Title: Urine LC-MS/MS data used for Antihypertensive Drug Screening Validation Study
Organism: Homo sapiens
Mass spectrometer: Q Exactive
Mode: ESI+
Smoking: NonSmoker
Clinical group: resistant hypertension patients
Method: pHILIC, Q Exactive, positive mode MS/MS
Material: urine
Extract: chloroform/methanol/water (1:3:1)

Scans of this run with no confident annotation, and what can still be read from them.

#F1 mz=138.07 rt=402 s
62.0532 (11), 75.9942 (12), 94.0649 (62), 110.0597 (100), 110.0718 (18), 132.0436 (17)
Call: No confident formula. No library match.

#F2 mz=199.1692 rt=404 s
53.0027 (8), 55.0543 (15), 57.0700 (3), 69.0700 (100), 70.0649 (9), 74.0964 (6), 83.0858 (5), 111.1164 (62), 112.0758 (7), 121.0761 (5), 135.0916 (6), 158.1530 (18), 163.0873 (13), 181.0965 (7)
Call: Fragments with one fitting formula: 111.1164 C8H15+, 69.0700 C5H9+, 55.0543 C4H7+. No confident formula. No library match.

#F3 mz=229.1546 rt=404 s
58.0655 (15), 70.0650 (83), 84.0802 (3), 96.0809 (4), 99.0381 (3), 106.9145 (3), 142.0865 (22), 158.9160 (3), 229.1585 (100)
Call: Fragments with one fitting formula: 142.0865 C7H12NO2+, 70.0650 C4H8N+, 58.0655 C3H8N+. Possible markers: 70.0650 (proline immonium). No confident formula. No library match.
